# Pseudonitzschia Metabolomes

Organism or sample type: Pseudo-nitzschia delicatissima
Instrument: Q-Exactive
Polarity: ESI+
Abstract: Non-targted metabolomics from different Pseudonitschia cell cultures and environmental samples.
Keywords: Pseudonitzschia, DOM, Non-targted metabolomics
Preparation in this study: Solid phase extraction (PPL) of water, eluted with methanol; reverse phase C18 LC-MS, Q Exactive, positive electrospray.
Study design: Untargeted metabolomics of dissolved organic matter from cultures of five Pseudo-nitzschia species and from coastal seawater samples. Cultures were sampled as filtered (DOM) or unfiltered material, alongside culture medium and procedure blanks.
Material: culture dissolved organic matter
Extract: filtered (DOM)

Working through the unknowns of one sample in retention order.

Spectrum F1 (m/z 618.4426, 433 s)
75.044 24 C3H7O2+
89.060 79 C4H9O2+
101.060 31 C5H9O2+
103.075 100 C5H11O2+
115.075 36 C6H11O2+
117.055 27 C5H9O3+
117.091 32 C6H13O2+
133.086 54 C6H13O3+
147.102 48 C7H15O3+
161.117 29 C8H17O3+
Result: Ion C29H64NO12+, likely [M+NH4]+ of C29H60O12; structure open. Class: Organooxygen compounds. Confidence 0.81.

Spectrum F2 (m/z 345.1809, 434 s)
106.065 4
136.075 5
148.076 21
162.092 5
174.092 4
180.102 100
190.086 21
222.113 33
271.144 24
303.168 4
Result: Ranked ion formulas (unconfirmed): C19H25N2O4+, score 0.88. Top candidate: [M+H]+ of C19H24N2O4. If C19H25N2O4+: peaks explained: 271.144 C16H19N2O2+, 222.113 C12H16NO3+, 190.086 C11H12NO2+, 180.102 C10H14NO2+, 162.092 C10H12NO+, 148.076 C9H10NO+, 136.075 C8H10NO+.

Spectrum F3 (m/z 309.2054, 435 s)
123.080 65 C8H11O+ loss of C10H18O3
151.076 34 C9H11O2+ loss of C9H18O2
177.091 26 C11H13O2+ loss of C7H16O2
189.127 20 C13H17O+ loss of C5H12O3
207.138 30 C13H19O2+ loss of C5H10O2
233.153 12
235.133 20 C14H19O3+ loss of C4H10O
251.128 22 C14H19O4+ loss of C4H10
291.194 27
309.205 100 C18H29O4+ (precursor)
Result: Composition C18H29O4+; not identified further. This scan alone may not settle the call. Confidence 0.95.

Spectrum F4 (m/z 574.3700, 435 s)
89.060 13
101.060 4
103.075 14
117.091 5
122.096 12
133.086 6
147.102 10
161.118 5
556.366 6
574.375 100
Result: Fragments with one fitting formula: 161.118 C8H17O3+, 147.102 C7H15O3+, 133.086 C6H13O3+, 122.096 C8H12N+, 117.091 C6H13O2+, 103.075 C5H11O2+, 101.060 C5H9O2+, 89.060 C4H9O2+. Ranked ion formulas (unconfirmed): C28H52N3O9+, score 0.14.

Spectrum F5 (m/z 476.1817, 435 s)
79.055 3
94.065 9 C6H8N+
134.060 7 C8H8NO+
136.076 18 C8H10NO+
162.055 100 C9H8NO2+
297.122 8 C17H17N2O3+ loss of C9H9NO3
299.102 10 C16H15N2O4+ loss of C10H11NO2
313.118 7 C17H17N2O4+ loss of C9H9NO2
315.134 18 C17H19N2O4+ loss of C9H7NO2
341.114 5 C18H17N2O5+ loss of C8H9NO
Result: Tentative composition C26H26N3O6+. Confidence 0.53.

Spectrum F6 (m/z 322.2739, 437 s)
101.060 22 C5H9O2+
116.071 11 C5H10NO2+
118.086 48 C5H12NO2+
130.086 29 C6H12NO2+ loss of C14H24
184.134 49 C10H18NO2+ loss of C10H18
186.149 33 C10H20NO2+ loss of C10H16
198.149 16 C11H20NO2+ loss of C9H16
252.196 43 C15H26NO2+ loss of C5H10
254.212 81 C15H28NO2+ loss of C5H8
322.274 100 C20H36NO2+ (precursor)
Result: Ion C20H36NO2+, likely [M+H]+ of C20H35NO2; structure open. Confidence 0.88.

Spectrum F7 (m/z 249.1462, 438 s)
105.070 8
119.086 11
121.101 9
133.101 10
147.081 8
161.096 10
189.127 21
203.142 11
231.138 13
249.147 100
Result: Fragments with one fitting formula: 121.101 C9H13+.

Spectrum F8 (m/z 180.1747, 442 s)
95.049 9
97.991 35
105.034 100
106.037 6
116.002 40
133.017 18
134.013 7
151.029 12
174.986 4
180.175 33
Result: Tentative composition C12H22N+. This ion alone may not settle the call. Much of the strong signal is not assigned to this ion.

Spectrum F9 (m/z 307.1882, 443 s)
93.070 17 C7H9+
95.086 34 C7H11+
97.065 28 C6H9O+
111.081 65 C7H11O+ loss of C9H17NaO3
139.076 25 C8H11O2+ loss of C8H17NaO2
149.096 29 C10H13O+ loss of C6H15NaO3
151.112 100 C10H15O+ loss of C6H13NaO3
187.112 13 C13H15O+ loss of C3H13NaO3
289.179 15
307.188 57 C16H28NaO4+ (precursor)
Result: Tentative composition C16H28NaO4+. This spectrum alone may not be enough to confirm it. Confidence 0.58.

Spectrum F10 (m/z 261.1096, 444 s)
81.070 4 C6H9+ loss of C7H9NaO4
101.060 10 C5H9O2+ loss of C8H9NaO2
133.101 4 C10H13+ loss of C3H5NaO4
145.101 5 C11H13+ loss of C2H5NaO4
151.112 5 C10H15O+ loss of C3H3NaO3
159.117 5 C12H15+ loss of CH3NaO4
161.096 4 C11H13O+ loss of C2H5NaO3
179.107 10 C11H15O2+ loss of C2H3NaO2
243.139 7
261.110 100 C13H18NaO4+ (precursor)
Result: Ion C13H18NaO4+, likely [M+Na]+ of C13H18O4; structure open. This scan alone may not settle the call. Confidence 0.83.

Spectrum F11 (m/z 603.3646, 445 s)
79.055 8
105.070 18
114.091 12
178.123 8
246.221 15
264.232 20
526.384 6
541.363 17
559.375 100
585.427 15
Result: Mass differences fit CO2 to 559.375. Fragments with one fitting formula: 114.091 C6H12NO+, 105.070 C8H9+, 79.055 C6H7+. Ranked ion formulas (unconfirmed): C33H51N2O8+, score 0.35.

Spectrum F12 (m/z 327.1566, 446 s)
95.086 7 C7H11+
97.065 7 C6H9O+
107.086 8 C8H11+
109.101 21 C8H13+
121.101 6 C9H13+
123.081 19 C8H11O+
133.101 11 C10H13+ loss of C8H11NaO4
137.096 7 C9H13O+ loss of C9H11NaO3
139.076 7 C8H11O2+ loss of C10H13NaO2
327.156 100 C18H24NaO4+ (precursor)
Result: Tentative composition C18H24NaO4+. Confidence 0.60.

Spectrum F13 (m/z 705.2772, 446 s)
241.097 6 C14H13N2O2+
283.107 26 C16H15N2O3+
297.123 4 C17H17N2O3+
300.110 4
301.118 9 C16H17N2O4+
315.133 100 C17H19N2O4+
339.098 7 C18H15N2O5+
399.119 7 C20H19N2O7+
436.187 5 C24H26N3O5+
687.267 13 C36H39N4O10+ loss of H2O
Result: Ion C36H41N4O11+, likely [M+H]+ of C36H40N4O11; structure open. Confidence 0.86.

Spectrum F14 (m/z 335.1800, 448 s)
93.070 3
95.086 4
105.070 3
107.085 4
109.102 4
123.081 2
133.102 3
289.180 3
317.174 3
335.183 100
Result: Fragments with one fitting formula: 133.102 C10H13+, 123.081 C8H11O+, 109.102 C8H13+, 107.085 C8H11+, 105.070 C8H9+, 95.086 C7H11+, 93.070 C7H9+.

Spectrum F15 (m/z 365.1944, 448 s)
107.086 6 C8H11+
109.101 4 C8H13+
151.075 4 C9H11O2+
163.073 7
277.176 9
305.174 9 C18H25O4+ loss of C2H4O2
307.152 7
329.175 8 C20H25O4+ loss of 2 H2O
347.183 13
365.194 100 C20H29O6+ (precursor)
Result: Tentative composition C20H29O6+. This scan alone may not settle the call. Confidence 0.85.
